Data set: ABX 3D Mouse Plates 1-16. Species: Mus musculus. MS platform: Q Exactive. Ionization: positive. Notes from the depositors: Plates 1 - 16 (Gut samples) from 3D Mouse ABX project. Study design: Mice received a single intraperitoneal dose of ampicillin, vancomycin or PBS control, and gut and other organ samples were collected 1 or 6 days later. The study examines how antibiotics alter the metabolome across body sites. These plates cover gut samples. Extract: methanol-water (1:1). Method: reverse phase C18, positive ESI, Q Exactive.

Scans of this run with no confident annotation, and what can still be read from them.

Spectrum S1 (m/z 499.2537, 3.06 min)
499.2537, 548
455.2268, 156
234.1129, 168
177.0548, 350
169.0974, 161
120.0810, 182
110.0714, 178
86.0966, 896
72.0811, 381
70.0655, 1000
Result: Ion C24H36N4NaO6+, likely [M+Na]+ of C24H36N4O6; structure open. A better scan would help confirm this.
Peaks:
  70.0655 C4H8N+
  72.0811 C4H10N+
  86.0966 C5H12N+
  110.0714 C5H8N3+
  120.0810 C8H10N+
  169.0974 C8H13N2O2+
  177.0548 C10H9O3+
  234.1129 C13H16NO3+
  455.2268 C22H32N4NaO5+
  499.2537 C24H36N4NaO6+ precursor
Possible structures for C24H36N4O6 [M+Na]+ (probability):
  CCC(C)C(N)C(=O)NC(C(=O)NC(Cc1ccccc1)C(=O)N1CCCC1C(=O)O)C(C)O (in silico) (0.08)
  CCC(C)C(NC(=O)C(N)C(C)O)C(=O)NC(Cc1ccccc1)C(=O)N1CCCC1C(=O)O (in silico) (0.03)
  not listed (0.89)

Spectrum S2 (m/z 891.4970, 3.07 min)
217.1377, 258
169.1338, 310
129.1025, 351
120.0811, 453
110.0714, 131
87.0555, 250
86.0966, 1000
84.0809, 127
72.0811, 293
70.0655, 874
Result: By mass alone: 169.1338 C9H17N2O+, 120.0811 C8H10N+, 110.0714 C5H8N3+, 87.0555 C3H7N2O+, 86.0966 C5H12N+, 84.0809 C5H10N+, 72.0811 C4H10N+, 70.0655 C4H8N+. Formula: undetermined. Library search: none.

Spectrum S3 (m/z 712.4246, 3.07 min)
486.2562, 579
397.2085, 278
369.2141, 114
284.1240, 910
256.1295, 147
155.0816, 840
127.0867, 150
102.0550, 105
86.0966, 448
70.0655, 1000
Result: Ion C33H58N7O10+, likely [M+H]+ of C33H57N7O10; structure open.
Peaks:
  70.0655 C4H8N+
  86.0966 C5H12N+
  102.0550 C4H8NO2+
  127.0867 C6H11N2O+
  155.0816 C7H11N2O2+
  256.1295 C11H18N3O4+
  284.1240 C12H18N3O5+
  369.2141 C17H29N4O5+
  486.2562 C21H36N5O8+

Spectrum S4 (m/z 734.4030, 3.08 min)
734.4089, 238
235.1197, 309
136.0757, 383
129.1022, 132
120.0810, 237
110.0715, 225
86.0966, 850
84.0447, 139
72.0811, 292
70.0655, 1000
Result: Ion C33H57N7NaO10+, likely [M+Na]+ of C33H57N7O10; structure open. Another ion of the same compound would help confirm this.
Peaks:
  70.0655 C4H8N+
  72.0811 C4H10N+
  84.0447 C4H6NO+
  86.0966 C5H12N+
  110.0715 C5H8N3+
  120.0810 C8H10N+
  136.0757 C8H10NO+
  235.1197 C11H15N4O2+
  734.4089 C33H57N7NaO10+ precursor

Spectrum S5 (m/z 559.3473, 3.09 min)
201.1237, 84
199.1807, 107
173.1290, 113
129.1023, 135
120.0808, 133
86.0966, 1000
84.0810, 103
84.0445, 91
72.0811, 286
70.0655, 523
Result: Ion C25H47N6O8+, likely [M+H]+ of C25H46N6O8; structure open. A better scan would help confirm this.
Peaks:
  70.0655 C4H8N+
  72.0811 C4H10N+
  84.0445 C4H6NO+
  84.0810 C5H10N+
  86.0966 C5H12N+
  120.0808 C8H10N+
  173.1290 C8H17N2O2+
  199.1807 C11H23N2O+
  201.1237 C9H17N2O3+

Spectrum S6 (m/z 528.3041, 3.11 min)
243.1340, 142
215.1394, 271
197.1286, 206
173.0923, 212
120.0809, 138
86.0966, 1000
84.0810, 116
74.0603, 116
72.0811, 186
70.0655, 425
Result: Ion C24H42N5O8+, likely [M+H]+ of C24H41N5O8; structure open. Likely class: Polypeptides. A better scan would help confirm this.
Peaks:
  70.0655 C4H8N+
  72.0811 C4H10N+
  74.0603 C3H8NO+
  84.0810 C5H10N+
  86.0966 C5H12N+
  120.0809 C8H10N+
  173.0923 C7H13N2O3+
  197.1286 C10H17N2O2+
  215.1394 C10H19N2O3+
  243.1340 C11H19N2O4+

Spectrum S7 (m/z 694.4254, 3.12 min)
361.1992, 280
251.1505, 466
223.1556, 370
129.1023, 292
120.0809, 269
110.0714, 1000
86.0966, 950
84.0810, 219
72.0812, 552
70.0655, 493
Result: Ion C32H56N9O8+, likely [M+H]+ of C32H55N9O8; structure open.
Peaks:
  70.0655 C4H8N+
  72.0812 C4H10N+
  84.0810 C5H10N+
  86.0966 C5H12N+
  110.0714 C5H8N3+
  120.0809 C8H10N+
  223.1556 C11H19N4O+
  251.1505 C12H19N4O2+
  361.1992 C17H25N6O3+

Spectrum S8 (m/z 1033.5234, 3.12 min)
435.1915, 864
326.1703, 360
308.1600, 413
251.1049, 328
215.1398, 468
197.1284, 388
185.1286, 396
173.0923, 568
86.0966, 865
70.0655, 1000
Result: By mass alone: 173.0923 C7H13N2O3+, 86.0966 C5H12N+, 70.0655 C4H8N+. Formula: undetermined. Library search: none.
